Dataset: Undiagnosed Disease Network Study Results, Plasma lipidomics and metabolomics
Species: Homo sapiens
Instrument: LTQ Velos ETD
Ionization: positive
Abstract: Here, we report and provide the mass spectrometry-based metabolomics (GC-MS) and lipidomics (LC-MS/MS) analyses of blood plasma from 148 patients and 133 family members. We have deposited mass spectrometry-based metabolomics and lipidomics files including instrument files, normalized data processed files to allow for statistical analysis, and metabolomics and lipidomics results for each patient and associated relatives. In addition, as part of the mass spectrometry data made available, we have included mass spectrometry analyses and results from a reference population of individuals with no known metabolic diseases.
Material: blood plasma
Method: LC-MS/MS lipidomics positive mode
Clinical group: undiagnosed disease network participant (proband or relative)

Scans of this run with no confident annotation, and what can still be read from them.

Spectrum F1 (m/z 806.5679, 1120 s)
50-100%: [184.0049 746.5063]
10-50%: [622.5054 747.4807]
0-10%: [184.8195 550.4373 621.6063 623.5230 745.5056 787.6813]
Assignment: Tentative composition C46H81NO8P+. A better scan would help confirm this.

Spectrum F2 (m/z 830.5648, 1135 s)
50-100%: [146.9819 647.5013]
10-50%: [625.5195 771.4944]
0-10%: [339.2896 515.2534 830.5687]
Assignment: Neutral losses: C3H9N to 771.4944. Peaks explained: 771.4944 C43H73NaO8P+, 146.9819 C2H5NaO4P+. C46H82NNaO8P+; most likely C46H82NO8P as [M+Na]+. No structure assigned. Likely class: Glycerophospholipids.

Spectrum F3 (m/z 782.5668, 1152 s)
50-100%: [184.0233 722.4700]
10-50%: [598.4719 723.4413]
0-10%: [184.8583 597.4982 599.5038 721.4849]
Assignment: Composition C44H81NO8P+; not identified further. A better scan would help confirm this. Much of the strong signal is not assigned to this ion.

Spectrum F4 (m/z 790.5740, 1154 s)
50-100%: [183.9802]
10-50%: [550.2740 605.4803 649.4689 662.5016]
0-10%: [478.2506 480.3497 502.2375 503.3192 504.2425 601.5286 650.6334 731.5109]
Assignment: A weak lead: PC O-38:7, C46H80NO7P, [M+H]+. A better scan would help confirm this.

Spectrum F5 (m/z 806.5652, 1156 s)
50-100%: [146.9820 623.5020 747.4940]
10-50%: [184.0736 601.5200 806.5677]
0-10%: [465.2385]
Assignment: Neutral losses: C3H9N to 747.4940. Likely the lipid PC 36:3 (C44H82NO8P, [M+Na]+).

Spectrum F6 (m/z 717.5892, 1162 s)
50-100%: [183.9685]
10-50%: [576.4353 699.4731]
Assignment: Tentative composition C40H82N2O6P+. A better scan would help confirm this.

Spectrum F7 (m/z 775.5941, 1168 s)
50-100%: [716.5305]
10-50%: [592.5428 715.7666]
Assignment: Tentative composition C42H84N2O8P+. A better scan would help confirm this.

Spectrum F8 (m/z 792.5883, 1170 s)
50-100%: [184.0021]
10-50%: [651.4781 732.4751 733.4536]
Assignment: C46H83NO7P+; most likely C46H82NO7P as [M+H]+. No structure assigned. Likely class: Glycerophospholipids. A better scan would help confirm this.

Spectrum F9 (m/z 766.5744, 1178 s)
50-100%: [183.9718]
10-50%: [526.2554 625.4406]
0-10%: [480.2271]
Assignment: Tentative composition C44H81NO7P+. A better scan would help confirm this. Much of the strong signal is not assigned to this ion.

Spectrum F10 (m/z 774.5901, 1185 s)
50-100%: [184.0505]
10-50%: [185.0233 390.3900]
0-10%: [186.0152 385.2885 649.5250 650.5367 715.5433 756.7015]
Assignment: Tentative composition C43H83NO8P+. The selected precursor is its M+2 isotope peak.

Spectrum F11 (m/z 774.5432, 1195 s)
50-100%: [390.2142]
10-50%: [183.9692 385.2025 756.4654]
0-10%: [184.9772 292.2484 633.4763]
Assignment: Composition C45H77NO7P+; not identified further. A better scan would help confirm this.

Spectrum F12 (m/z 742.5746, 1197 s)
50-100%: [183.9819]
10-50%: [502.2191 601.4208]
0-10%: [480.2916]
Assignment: Tentative composition C42H81NO7P+. A better scan would help confirm this. Much of the strong signal is not assigned to this ion.

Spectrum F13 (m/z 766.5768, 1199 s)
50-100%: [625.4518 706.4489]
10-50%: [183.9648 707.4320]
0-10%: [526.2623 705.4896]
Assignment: Tentative composition C44H81NO7P+. A better scan would help confirm this.

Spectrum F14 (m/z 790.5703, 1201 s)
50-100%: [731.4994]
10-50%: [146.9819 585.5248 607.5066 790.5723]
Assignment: Neutral losses: C3H9N to 731.4994. Main product ions: 731.4994 C41H73NaO7P+, 585.5248 C39H69O3+, 146.9819 C2H5NaO4P+. C44H82NNaO7P+; most likely C44H82NO7P as [M+Na]+. No structure assigned. Likely class: Glycerophospholipids.

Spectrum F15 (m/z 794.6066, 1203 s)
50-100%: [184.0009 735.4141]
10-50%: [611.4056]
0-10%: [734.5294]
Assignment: C46H85NO7P+; most likely C46H84NO7P as [M+H]+. No structure assigned. Likely class: Glycerophospholipids. A better scan would help confirm this.

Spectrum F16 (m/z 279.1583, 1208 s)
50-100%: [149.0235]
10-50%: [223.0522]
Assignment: Tentatively Dibutyl phthalate, CCCCOC(=O)c1ccccc1C(=O)OCCCC or a related isomer (C16H22O4, [M+H]+). Likely class: Benzene and substituted derivatives.
Ranked candidates for C16H22O4 [M+H]+: Dibutyl phthalate, CCCCOC(=O)c1ccccc1C(=O)OCCCC: 0.59 | Diisobutyl phthalate, CC(C)COC(=O)c1ccccc1C(=O)OCC(C)C: 0.09 | Octyl hydrogen phthalate, CCCCCCCCOC(=O)c1ccccc1C(=O)O: 0.04 | none of these: 0.28

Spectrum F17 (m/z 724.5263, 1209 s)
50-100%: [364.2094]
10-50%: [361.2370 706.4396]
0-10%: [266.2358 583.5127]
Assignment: Tentative composition C41H75NO7P+. A better scan would help confirm this.

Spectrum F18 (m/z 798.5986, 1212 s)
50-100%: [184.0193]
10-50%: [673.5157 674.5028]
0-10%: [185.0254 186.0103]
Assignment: Tentative composition C45H85NO8P+. A better scan would help confirm this. Much of the strong signal is not assigned to this ion.

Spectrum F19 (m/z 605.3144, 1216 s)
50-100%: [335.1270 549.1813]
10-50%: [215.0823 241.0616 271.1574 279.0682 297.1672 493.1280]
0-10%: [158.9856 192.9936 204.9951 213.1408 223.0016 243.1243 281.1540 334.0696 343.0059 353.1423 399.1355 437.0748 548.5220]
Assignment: Composition C33H51O6P2+; not identified further. A better scan would help confirm this.
